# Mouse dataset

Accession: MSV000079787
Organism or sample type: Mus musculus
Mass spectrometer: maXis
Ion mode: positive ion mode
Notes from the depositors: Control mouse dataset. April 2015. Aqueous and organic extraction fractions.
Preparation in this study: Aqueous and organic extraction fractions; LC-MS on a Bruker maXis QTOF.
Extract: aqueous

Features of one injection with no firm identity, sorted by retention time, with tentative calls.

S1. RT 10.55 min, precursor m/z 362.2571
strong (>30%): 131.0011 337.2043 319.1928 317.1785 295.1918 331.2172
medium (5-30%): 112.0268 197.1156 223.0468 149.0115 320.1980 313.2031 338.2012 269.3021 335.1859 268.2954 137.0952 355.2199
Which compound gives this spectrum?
Unknown.

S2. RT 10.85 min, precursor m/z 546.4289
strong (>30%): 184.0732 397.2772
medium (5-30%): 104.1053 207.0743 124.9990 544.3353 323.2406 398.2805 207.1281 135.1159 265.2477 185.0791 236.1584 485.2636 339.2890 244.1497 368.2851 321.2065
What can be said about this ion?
By mass alone: 135.1159 C10H15+.

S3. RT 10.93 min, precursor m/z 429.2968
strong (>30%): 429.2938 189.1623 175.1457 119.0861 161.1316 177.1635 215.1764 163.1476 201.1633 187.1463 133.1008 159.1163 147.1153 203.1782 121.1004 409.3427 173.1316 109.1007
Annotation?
By mass alone: 173.1316 C13H17+, 163.1476 C12H19+, 161.1316 C12H17+, 159.1163 C12H15+, 133.1008 C10H13+, 121.1004 C9H13+, 109.1007 C8H13+.

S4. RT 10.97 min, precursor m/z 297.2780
strong (>30%): 135.1157 [C10H15+ (C9H22O2 lost)] 107.0854 [C8H11+ (C11H26O2 lost)] 149.1313 [C11H17+ (C8H20O2 lost)] 121.1001 [C9H13+ (C10H24O2 lost)] 163.1458 247.2405 [C18H31+ (CH6O2 lost)] 109.1001 [C8H13+ (C11H24O2 lost)] 111.0788 153.1300 97.0646 [C6H9O+]
medium (5-30%): 95.0844 [C7H11+] 123.1139 97.0995 177.1647 93.0674 91.0523 265.2516 [C18H33O+ (CH4O lost)] 205.1922
Annotation?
Likely formula C19H36O2 ([M+H]+, ion C19H37O2+). Likely class: Fatty Acyls. (p = 0.79)

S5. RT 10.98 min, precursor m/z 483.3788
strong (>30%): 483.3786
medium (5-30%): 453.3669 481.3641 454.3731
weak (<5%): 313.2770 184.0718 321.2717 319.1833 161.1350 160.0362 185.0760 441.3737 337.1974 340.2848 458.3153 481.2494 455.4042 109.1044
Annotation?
Losses from the precursor: CH2O to 453.3669. Tentative formulas, best first: C27H51N2O5+ (score 0.36, explains 53%).

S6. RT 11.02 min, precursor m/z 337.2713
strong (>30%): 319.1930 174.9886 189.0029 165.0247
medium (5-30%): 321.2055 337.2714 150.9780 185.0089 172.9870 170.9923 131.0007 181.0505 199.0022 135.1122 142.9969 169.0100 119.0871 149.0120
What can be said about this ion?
By mass alone: 135.1122 C5H15N2O2+.

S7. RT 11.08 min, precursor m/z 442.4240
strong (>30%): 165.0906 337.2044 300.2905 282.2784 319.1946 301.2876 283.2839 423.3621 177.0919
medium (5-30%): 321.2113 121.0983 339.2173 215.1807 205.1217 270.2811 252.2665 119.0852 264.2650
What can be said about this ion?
Tentative composition C27H56NO3+.

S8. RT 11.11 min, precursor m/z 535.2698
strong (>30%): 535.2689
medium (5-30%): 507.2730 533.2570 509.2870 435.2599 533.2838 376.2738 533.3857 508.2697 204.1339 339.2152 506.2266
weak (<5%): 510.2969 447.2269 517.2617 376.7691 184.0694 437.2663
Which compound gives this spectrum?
Losses from the precursor: CO to 507.2730.

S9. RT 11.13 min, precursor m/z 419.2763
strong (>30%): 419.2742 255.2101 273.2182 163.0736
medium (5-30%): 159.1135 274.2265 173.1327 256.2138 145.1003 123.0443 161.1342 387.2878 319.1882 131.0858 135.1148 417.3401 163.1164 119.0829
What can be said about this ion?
Losses from the precursor: C6H10O4 to 273.2182. By mass alone: 173.1327 C13H17+, 145.1003 C11H13+, 131.0858 C10H11+, 123.0443 C7H7O2+.

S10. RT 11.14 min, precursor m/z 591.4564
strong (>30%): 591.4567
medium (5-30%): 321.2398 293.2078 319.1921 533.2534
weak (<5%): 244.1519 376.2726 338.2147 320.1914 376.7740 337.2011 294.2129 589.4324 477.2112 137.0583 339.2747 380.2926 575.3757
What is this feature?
Unassigned.

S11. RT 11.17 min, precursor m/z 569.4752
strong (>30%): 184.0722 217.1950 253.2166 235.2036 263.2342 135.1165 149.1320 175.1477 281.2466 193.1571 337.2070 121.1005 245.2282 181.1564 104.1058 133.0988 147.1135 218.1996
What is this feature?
By mass alone: 149.1320 C11H17+, 135.1165 C10H15+, 121.1005 C9H13+, 104.1058 C5H14NO+. Possible markers: 104.1058 (choline).

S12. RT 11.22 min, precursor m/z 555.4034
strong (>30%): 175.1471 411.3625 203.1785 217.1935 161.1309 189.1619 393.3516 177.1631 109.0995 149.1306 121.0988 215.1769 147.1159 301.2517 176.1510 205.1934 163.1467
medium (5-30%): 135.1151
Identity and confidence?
Losses from the precursor: C6H10O5 to 393.3516. Tentative formulas, best first: C35H55O5+ (score 0.58, explains 74%). If C35H55O5+: assigned ions: 411.3625 C29H47O+, 393.3516 C29H45+, 301.2517 C21H33O+, 217.1935 C16H25+, 205.1934 C15H25+, 203.1785 C15H23+, 189.1619 C14H21+, 177.1631 C13H21+, 175.1471 C13H19+, 163.1467 C12H19+, 161.1309 C12H17+, 147.1159 C11H15+.

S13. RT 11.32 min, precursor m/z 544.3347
strong (>30%): 485.2624 [C23H43NaO7P+ (C3H9N lost)] 184.0721 483.2443 487.2767 [C23H45NaO7P+ (C3H7N lost)] 484.2460 544.3414 [C26H52NNaO7P+ precursor] 104.1068 [C5H14NO+]
medium (5-30%): 146.9793 486.2649 339.2868 341.2968 337.2740 [C21H37O3+] 542.3289 376.2624 125.0002 488.2763 313.1962 131.0029
Annotation?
Tentative composition C26H52NNaO7P+. Likely class: Glycerophospholipids. (p = 0.77)

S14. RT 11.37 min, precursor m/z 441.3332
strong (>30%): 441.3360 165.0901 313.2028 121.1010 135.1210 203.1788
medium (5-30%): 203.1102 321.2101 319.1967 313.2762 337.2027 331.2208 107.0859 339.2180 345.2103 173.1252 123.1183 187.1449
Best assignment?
By mass alone: 121.1010 C9H13+, 107.0859 C8H11+.

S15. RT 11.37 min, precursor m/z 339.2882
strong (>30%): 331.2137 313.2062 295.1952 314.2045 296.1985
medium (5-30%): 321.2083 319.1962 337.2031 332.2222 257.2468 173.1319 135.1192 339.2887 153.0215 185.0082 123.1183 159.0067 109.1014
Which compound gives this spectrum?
By mass alone: 109.1014 C8H13+.

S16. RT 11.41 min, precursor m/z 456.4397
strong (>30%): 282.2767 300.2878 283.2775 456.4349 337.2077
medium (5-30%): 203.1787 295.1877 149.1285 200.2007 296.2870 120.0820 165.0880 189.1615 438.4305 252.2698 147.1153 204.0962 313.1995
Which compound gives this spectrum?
Tentative composition C28H58NO3+. Some main peaks are unassigned, so the spectrum may be mixed.

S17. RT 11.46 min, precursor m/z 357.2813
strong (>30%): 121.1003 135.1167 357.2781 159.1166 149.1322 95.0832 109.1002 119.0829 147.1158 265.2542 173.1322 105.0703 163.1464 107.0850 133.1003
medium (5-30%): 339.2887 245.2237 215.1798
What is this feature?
By mass alone: 149.1322 C11H17+, 147.1158 C11H15+, 135.1167 C10H15+, 133.1003 C10H13+, 121.1003 C9H13+, 109.1002 C8H13+, 107.0850 C8H11+, 105.0703 C8H9+.

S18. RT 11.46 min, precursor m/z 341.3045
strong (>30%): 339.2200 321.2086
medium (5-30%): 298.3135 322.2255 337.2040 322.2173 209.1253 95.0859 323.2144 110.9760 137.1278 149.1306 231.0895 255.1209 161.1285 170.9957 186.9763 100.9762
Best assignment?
Tentative composition C21H41O3+. Some main peaks are unassigned, so the spectrum may be mixed.

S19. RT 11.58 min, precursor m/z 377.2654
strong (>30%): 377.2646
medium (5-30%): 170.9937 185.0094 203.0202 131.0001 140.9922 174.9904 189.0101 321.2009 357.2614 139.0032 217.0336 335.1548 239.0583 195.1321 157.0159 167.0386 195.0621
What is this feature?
Losses from the precursor: C4H8 to 321.2009.

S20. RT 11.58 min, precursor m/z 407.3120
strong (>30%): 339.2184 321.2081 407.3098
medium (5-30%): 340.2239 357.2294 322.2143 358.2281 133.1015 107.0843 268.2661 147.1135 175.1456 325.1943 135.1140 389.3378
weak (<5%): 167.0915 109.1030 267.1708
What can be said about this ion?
By mass alone: 133.1015 C10H13+, 107.0843 C8H11+.

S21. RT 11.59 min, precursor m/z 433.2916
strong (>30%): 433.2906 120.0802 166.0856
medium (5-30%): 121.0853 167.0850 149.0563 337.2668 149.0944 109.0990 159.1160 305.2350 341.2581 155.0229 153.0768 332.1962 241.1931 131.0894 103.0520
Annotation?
By mass alone: 159.1160 C12H15+, 120.0802 C8H10N+. Possible markers: 120.0802 (phenylalanine immonium).

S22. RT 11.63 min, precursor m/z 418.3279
strong (>30%): 418.3273 [C24H45NNaO3+ precursor] 137.0596 [C8H9O2+] 177.0898 [C11H13O2+] 123.0432 [C7H7O2+] 163.0750 [C10H11O2+]
medium (5-30%): 371.2302 191.1067 [C12H15O2+] 192.1083 273.2148 280.2672 138.0626 255.2133 109.0607 120.0818 361.3036 400.3290 403.3696 263.2054
Annotation?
Likely the lipid FA 18:1 amide of leucine (C24H45NO3, [M+Na]+). (p = 0.76)

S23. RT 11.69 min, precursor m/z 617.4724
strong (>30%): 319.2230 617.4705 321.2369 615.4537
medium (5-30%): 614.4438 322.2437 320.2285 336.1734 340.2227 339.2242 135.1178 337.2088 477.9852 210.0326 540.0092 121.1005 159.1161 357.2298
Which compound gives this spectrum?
By mass alone: 159.1161 C12H15+, 121.1005 C9H13+. Tentative formulas, best first: C33H65N2O8+ (score 0.31, explains 82%).

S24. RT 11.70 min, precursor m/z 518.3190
strong (>30%): 184.0726 459.2462 [C21H41NaO7P+ (C3H9N lost)] 104.1060 [C5H14NO+]
medium (5-30%): 146.9809 [C2H5NaO4P+] 313.2730 [C19H37O3+] 518.3220 [C24H50NNaO7P+ precursor] 185.0778 515.3756 457.2301 122.1001 265.2383 124.9972 460.2501 176.9940 249.1115 [C14H17O4+] 340.2260 502.3273 147.9830
What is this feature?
Tentative composition C24H50NNaO7P+. Likely class: Glycerophospholipids. (p = 0.89)

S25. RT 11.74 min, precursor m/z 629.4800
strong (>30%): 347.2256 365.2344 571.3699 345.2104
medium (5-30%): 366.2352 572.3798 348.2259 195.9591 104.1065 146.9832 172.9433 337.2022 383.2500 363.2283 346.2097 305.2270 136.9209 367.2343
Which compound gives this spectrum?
By mass alone: 104.1065 C5H14NO+.
